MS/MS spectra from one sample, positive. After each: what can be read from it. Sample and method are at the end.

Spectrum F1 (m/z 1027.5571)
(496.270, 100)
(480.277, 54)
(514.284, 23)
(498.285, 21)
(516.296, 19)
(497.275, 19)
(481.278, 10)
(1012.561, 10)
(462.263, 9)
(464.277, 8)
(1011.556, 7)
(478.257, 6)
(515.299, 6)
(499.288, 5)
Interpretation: Tentative composition C52H87N2O14S2+. Another ion of the same compound would help confirm this. Estimated probability 0.89. RT 269 s.
Peak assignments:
462.263 C29H36NO4+

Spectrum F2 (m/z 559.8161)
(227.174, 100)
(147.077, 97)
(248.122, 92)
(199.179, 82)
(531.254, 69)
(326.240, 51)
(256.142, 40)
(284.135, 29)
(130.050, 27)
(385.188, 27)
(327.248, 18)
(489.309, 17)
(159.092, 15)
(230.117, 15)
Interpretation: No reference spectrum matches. No confident formula. Low-mass fragments fit 130.050 C5H8NO3+. RT 264 s.

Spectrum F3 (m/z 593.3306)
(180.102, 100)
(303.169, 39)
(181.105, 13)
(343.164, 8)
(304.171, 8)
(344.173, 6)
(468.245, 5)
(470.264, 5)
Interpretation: Tentatively Urobilinogen, CCC1=C(C)C(Cc2[nH]c(Cc3[nH]c(CC4NC(=O)C(C)=C4CC)c(C)c3CCC(=O)O)c(CCC(=O)O)c2C)NC1=O (C33H44N4O6, [M+H]+). Estimated probability 0.63. RT 336 s.
Peak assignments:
470.264 C26H36N3O5+
343.164 C19H23N2O4+
303.169 C17H23N2O3+
180.102 C10H14NO2+
Ranked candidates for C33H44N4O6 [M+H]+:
Urobilinogen, CCC1=C(C)C(Cc2[nH]c(Cc3[nH]c(CC4NC(=O)C(C)=C4CC)c(C)c3CCC(=O)O)c(CCC(=O)O)c2C)NC1=O: 0.63
CCC1=C(C)C(Cc2[nH]c(Cc3[nH]c(CC4NC(=O)C(CC)=C4C)c(C)c3CCC(=O)O)c(CCC(=O)O)c2C)NC1=O: 0.06
not listed: 0.31

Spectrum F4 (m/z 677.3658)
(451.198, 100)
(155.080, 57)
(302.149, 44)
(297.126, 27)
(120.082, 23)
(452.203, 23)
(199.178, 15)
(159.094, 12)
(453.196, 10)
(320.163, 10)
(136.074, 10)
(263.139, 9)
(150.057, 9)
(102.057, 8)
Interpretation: Ion C33H53N6O7S+, likely [M+H]+ of C33H52N6O7S; structure open. Estimated probability 0.87. RT 249 s.
Peak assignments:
451.198 C16H31N6O7S+
263.139 C14H19N2O3+
155.080 C5H9N5O+•
136.074 C6H8N4+•

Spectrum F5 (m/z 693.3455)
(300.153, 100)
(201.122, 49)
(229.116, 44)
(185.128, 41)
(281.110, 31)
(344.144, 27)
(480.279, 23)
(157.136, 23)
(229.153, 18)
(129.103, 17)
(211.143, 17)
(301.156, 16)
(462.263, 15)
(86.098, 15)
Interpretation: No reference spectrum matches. No confident formula. Low-mass fragments fit 129.103 C6H13N2O+. RT 245 s.

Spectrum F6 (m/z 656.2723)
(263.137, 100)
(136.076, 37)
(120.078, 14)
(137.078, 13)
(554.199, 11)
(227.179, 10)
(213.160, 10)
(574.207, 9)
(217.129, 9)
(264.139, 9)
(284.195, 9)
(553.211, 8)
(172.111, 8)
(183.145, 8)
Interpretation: Tentative composition C32H42N5O8S+. Estimated probability 0.56. RT 262 s.
Peak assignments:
553.211 C28H33N4O6S+
284.195 C14H26N3O3+
227.179 C17H23+
217.129 C8H17N4O3+
213.160 C11H21N2O2+
136.076 C8H10NO+

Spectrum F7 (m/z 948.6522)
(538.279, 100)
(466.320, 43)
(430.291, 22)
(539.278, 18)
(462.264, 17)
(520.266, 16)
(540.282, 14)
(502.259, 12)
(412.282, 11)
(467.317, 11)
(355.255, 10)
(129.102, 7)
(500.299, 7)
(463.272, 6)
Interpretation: Likely glycocholic acid, CC(CCC(=O)NCC(=O)O)C1CCC2C3C(O)CC4CC(O)CCC4(C)C3CC(O)C12C (C26H43NO6, [2M+NH4]+). Class: Steroids and steroid derivatives. Another ion of the same compound would help confirm this. Estimated probability 0.78. RT 299 s.
Peak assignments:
539.278 C23H43N2O12+
538.279 C28H42O10+•
467.317 C30H43O4+
466.320 C32H40N3+
430.291 C21H40N3O6+
129.102 C6H13N2O+

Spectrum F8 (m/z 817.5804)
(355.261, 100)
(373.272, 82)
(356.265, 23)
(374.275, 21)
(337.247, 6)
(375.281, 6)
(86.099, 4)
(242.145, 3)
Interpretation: Composition C48H81O10+; not identified further. A better scan would help confirm this. RT 330 s.

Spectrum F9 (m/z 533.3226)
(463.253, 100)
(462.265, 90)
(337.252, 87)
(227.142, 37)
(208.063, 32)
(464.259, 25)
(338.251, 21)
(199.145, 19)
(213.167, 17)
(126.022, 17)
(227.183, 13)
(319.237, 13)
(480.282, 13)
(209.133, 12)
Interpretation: Composition C26H49N2O7S+; not identified further. Estimated probability 1.00. RT 307 s.
Peak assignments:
338.251 C20H36NOS+
319.237 C19H31N2O2+
227.183 C14H27S+
227.142 C16H19O+
213.167 C13H25S+
208.063 C7H14NO4S+
199.145 C10H19N2O2+
126.022 C2H8NO3S+

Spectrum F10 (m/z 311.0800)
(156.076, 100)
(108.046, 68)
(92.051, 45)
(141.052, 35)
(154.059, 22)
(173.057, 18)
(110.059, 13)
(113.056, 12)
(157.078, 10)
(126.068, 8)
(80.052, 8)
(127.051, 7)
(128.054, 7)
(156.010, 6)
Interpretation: Likely Sulfadimethoxine, COc1cc(NS(=O)(=O)c2ccc(N)cc2)nc(OC)n1 (C12H14N4O4S, [M+H]+). Class: Benzene and substituted derivatives. Estimated probability 0.77. RT 258 s.
Peak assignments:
156.076 C6H10N3O2+ (piece *Nc1cc(OC)nc(OC)n1)
127.051 C5H7N2O2+
110.059 C4H6N4+•
Ranked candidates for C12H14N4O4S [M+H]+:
Sulfadimethoxine, COc1cc(NS(=O)(=O)c2ccc(N)cc2)nc(OC)n1: 0.77
Sulfadoxine, COc1ncnc(NS(=O)(=O)c2ccc(N)cc2)c1OC: 0.08
sulphamoprine, COc1cc(OC)nc(NS(=O)(=O)c2ccc(N)cc2)n1: 0.07
not listed: 0.08

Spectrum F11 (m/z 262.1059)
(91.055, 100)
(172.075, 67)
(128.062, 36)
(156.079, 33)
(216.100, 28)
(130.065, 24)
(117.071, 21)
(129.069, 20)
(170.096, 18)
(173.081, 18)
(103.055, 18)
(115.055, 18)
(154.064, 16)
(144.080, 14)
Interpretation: Ion C14H16NO4+, likely [M+H]+ of C14H15NO4; structure open. A better scan would help confirm this. Estimated probability 0.83. RT 247 s.
Peak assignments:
172.075 C11H10NO+
170.096 C12H12N+
154.064 C11H8N+
144.080 C10H10N+
130.065 C9H8N+
129.069 C10H9+
128.062 C10H8+•
117.071 C9H9+
115.055 C9H7+
103.055 C8H7+
91.055 C7H7+

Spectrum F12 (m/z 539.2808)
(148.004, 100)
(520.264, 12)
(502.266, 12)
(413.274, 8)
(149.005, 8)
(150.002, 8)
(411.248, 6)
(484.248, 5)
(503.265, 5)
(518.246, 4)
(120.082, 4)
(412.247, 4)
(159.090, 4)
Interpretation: Tentative composition C26H45NNaO7S+. The selected precursor is its M+1 isotope peak. Estimated probability 0.88. RT 269 s.

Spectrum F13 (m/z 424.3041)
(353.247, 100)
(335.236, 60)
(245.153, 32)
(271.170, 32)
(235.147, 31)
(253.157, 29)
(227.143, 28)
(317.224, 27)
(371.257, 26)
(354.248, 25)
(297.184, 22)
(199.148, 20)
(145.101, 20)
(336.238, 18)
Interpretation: Tentatively 7-Ketodeoxycholic acid, CC(CCC(=O)O)C1CCC2C3C(=O)CC4CC(O)CCC4(C)C3CC(O)C12C (C24H38O5, [M+NH4]+). Estimated probability 0.64. RT 305 s.
Peak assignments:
371.257 C24H35O3+
353.247 C24H33O2+
335.236 C24H31O+
227.143 C16H19O+
199.148 C15H19+
145.101 C11H13+
Ranked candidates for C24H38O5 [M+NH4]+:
7-Ketodeoxycholic acid, CC(CCC(=O)O)C1CCC2C3C(=O)CC4CC(O)CCC4(C)C3CC(O)C12C: 0.64
not listed: 0.36

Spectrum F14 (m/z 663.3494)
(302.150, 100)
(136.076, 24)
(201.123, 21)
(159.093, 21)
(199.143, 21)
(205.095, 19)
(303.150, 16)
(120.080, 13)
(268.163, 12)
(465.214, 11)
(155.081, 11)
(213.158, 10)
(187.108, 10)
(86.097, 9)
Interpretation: [M+H]+ of C35H46N6O7; probably Tynorphin, CC(C)C(N)C(=O)NC(C(=O)NC(Cc1ccc(O)cc1)C(=O)N1CCCC1C(=O)NC(Cc1c[nH]c2ccccc12)C(=O)O)C(C)C or a near isomer. A better scan would help confirm this. Estimated probability 0.71. RT 243 s.
Peak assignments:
465.214 C25H29N4O5+
302.150 C16H20N3O3+
201.123 C9H17N2O3+
199.143 C10H19N2O2+
187.108 C8H15N2O3+
155.081 C7H11N2O2+
136.076 C8H10NO+
120.080 C8H10N+
86.097 C5H12N+
Ranked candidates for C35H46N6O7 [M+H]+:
Tynorphin, CC(C)C(N)C(=O)NC(C(=O)NC(Cc1ccc(O)cc1)C(=O)N1CCCC1C(=O)NC(Cc1c[nH]c2ccccc12)C(=O)O)C(C)C: 0.71
not listed: 0.29

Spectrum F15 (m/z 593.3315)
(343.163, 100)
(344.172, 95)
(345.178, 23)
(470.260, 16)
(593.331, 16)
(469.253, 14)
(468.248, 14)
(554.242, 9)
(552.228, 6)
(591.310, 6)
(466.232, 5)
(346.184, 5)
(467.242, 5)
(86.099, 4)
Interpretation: Ion C33H45N4O6+, likely [M+H]+ of C33H44N4O6; structure open. Estimated probability 0.71. RT 269 s.
Peak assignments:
593.331 precursor
468.248 C26H34N3O5+
467.242 C28H35O6+
466.232 C26H32N3O5+
344.172 C19H24N2O4+•
343.163 C19H23N2O4+
Ranked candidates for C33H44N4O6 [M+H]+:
CCC1=C(C)C(Cc2[nH]c(C=C3N=C(CC4NC(=O)C(C)C4CC)C(C)=C3CCC(=O)O)c(CCC(=O)O)c2C)NC1=O (in silico): 0.16
not listed: 0.84

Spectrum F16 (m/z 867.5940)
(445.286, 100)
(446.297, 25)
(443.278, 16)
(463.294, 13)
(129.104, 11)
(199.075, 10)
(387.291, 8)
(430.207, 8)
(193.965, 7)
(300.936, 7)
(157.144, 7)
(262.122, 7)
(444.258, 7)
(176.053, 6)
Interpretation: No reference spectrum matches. No confident formula. Low-mass fragments fit 157.144 C7H17N4+. RT 342 s.

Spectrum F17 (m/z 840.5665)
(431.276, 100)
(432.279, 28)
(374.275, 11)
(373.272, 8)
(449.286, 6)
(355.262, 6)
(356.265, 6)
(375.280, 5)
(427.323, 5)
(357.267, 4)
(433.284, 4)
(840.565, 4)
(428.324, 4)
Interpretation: Composition C48H80NaO10+; not identified further. The selected precursor is its M+1 isotope peak. Estimated probability 0.95. RT 322 s.

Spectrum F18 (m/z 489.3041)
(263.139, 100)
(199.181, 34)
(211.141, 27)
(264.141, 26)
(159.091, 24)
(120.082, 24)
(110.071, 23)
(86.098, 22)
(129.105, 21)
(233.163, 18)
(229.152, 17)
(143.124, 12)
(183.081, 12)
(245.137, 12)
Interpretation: Tentative composition C26H41N4O5+. Estimated probability 0.78. RT 250 s.
Peak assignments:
263.139 C14H19N2O3+
199.181 C11H23N2O+
183.081 C13H11O+
159.091 C10H11N2+
110.071 C5H8N3+

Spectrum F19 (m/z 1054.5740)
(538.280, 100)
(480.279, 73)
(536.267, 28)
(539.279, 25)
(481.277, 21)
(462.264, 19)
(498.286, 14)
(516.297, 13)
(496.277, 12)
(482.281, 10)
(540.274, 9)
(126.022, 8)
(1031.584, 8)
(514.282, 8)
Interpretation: Composition C52H90N2NaO14S2+; not identified further. The selected precursor is its M+1 isotope peak. RT 263 s.

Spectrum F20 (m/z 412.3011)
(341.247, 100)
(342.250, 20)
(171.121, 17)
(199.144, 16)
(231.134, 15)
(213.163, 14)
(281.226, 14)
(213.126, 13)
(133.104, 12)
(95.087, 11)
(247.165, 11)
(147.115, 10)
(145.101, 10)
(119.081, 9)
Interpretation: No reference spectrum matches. No confident formula. Low-mass fragments fit 145.101 C11H13+, 119.081 C4H11N2O2+. RT 302 s.

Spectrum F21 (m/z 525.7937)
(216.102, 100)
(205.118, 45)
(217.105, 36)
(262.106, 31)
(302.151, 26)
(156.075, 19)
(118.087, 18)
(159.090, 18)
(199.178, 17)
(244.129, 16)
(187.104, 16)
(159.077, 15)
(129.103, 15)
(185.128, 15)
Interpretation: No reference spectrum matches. No confident formula. Low-mass fragments fit 129.103 C6H13N2O+, 118.087 C5H12NO2+. RT 247 s.

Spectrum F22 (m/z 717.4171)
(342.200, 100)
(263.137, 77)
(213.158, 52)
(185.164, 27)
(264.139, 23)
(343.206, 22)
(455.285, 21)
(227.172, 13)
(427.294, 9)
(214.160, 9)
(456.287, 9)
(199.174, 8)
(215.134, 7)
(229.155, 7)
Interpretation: Ion C36H57N6O9+, likely [M+H]+ of C36H56N6O9; structure open. Estimated probability 0.86. RT 260 s.
Peak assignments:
455.285 C22H39N4O6+
229.155 C11H21N2O3+
185.164 C10H21N2O+

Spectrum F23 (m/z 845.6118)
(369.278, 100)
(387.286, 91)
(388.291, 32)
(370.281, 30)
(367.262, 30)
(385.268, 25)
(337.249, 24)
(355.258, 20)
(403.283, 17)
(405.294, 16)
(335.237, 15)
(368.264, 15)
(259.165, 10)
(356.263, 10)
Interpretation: Tentative composition C50H85O10+. A better scan would help confirm this. RT 348 s.

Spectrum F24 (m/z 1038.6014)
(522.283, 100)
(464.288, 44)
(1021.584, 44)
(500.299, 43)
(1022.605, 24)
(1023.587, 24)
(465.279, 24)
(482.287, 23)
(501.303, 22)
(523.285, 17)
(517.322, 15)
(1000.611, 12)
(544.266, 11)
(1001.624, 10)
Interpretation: Composition C52H93N3NaO12S2+; not identified further. Another ion of the same compound would help confirm this. Estimated probability 0.91. RT 317 s.
Peak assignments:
1023.587 C51H90N3NaO12S2+•
1021.584 C52H90N2NaO12S2+

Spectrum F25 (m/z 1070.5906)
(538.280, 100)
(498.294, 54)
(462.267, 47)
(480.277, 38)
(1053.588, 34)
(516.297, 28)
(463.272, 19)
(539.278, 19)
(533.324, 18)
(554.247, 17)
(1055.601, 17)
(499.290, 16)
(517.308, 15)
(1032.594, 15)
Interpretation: Composition C52H93N3NaO14S2+; not identified further. Another ion of the same compound would help confirm this. RT 290 s.

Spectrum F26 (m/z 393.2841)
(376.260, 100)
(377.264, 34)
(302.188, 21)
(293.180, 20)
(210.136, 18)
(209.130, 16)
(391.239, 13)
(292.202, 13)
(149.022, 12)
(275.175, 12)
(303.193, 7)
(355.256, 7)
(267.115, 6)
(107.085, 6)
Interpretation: Tentatively CC(C)(C)C(=O)Nc1cc(NC(=O)C(C)(C)C)cc(NC(=O)C(C)(C)C)c1 (C21H33N3O3, [M+NH4]+). Class: Benzene and substituted derivatives. Estimated probability 0.62. RT 350 s.
Peak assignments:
376.260 C21H34N3O3+
302.188 C19H26O3+•
292.202 C16H26N3O2+
275.175 C16H23N2O2+
210.136 C11H18N2O2+•
149.022 C8H5O3+
107.085 C8H11+
Ranked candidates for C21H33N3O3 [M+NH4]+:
CC(C)(C)C(=O)Nc1cc(NC(=O)C(C)(C)C)cc(NC(=O)C(C)(C)C)c1: 0.62
N-[3,5-bis(2-methylbutanoylamino)phenyl]-2-methylbutanamide, CCC(C)C(=O)Nc1cc(NC(=O)C(C)CC)cc(NC(=O)C(C)CC)c1: 0.05
not listed: 0.33

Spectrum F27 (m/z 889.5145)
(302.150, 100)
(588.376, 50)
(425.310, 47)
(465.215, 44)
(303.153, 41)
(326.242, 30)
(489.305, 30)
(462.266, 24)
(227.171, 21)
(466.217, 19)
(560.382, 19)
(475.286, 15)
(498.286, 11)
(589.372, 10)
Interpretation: Tentatively CC(C)CC(N)C(=O)NC(CC(C)C)C(=O)NC(C(=O)NC(C(=O)NC(Cc1ccc(O)cc1)C(=O)N1CCCC1C(=O)NC(Cc1c[nH]c2ccccc12)C(=O)O)C(C)C)C(C)C or a related isomer (C47H68N8O9, [M+H]+). Class: Polypeptides. Estimated probability 0.63. RT 282 s.
Peak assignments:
302.150 C16H20N3O3+
227.171 C8H19N8+
Ranked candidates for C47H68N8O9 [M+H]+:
CC(C)CC(N)C(=O)NC(CC(C)C)C(=O)NC(C(=O)NC(C(=O)NC(Cc1ccc(O)cc1)C(=O)N1CCCC1C(=O)NC(Cc1c[nH]c2ccccc12)C(=O)O)C(C)C)C(C)C: 0.63
not listed: 0.37

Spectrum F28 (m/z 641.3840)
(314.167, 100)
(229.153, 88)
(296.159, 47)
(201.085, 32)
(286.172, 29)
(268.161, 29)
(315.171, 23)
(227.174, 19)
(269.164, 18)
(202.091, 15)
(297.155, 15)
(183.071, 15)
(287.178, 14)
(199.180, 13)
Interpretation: Tentative composition C30H53N6O9+. Estimated probability 0.55. RT 256 s.
Peak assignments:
314.167 C9H24N5O7+
296.159 C14H22N3O4+
286.172 C8H24N5O6+
269.164 C17H21N2O+
268.161 C8H22N5O5+
201.085 C6H11N5O3+•
199.180 C11H23N2O+

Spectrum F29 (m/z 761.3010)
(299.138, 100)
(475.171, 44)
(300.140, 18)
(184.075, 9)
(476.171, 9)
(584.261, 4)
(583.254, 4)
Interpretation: Tentatively Bilirubin glucuronide, C=CC1=C(C)C(=Cc2[nH]c(Cc3[nH]c(C=C4NC(=O)C(C)=C4C=C)c(C)c3CCC(=O)O)c(CCC(=O)OC3OC(C(=O)O)C(O)C(O)C3O)c2C)NC1=O or a related isomer (C39H44N4O12, [M+H]+). Estimated probability 0.52. RT 343 s.
Peak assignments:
476.171 C27H26NO7+
475.171 C23H27N2O9+
299.138 C17H19N2O3+
184.075 C12H10NO+
Ranked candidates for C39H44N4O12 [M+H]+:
Bilirubin glucuronide, C=CC1=C(C)C(=Cc2[nH]c(Cc3[nH]c(C=C4NC(=O)C(C)=C4C=C)c(C)c3CCC(=O)O)c(CCC(=O)OC3OC(C(=O)O)C(O)C(O)C3O)c2C)NC1=O: 0.23
mono(glucosyluronic acid)bilirubin, C=CC1=C(C)C(=Cc2[nH]c(Cc3[nH]c(C=C4NC(=O)C(C)=C4C=C)c(C)c3CCC(=O)OC3OC(C(=O)O)C(O)C(O)C3O)c(CCC(=O)O)c2C)NC1=O: 0.21
C=CC1=C(C)C(=Cc2[nH]c(Cc3[nH]c(C=C4NC(=O)C(C)=C4C=C)c(C)c3CCC(=O)O)c(CCC(=O)OC3C(O)C(O)OC(C(=O)O)C3O)c2C)NC1=O: 0.03
C=CC1=C(C)C(=Cc2[nH]c(Cc3[nH]c(C=C4NC(=O)C(C)=C4C=C)c(C)c3CCC(=O)O)c(CCC(=O)OC3C(O)OC(C(=O)O)C(O)C3O)c2C)NC1=O: 0.03
not listed: 0.50

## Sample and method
Source: Mus musculus
Instrument: maXis 4G
Treatment: glycocholic acid gavage
Material: duodenum
Extract: methanol-water (7:3)
Study: Bile acids gavage experiment
MassIVE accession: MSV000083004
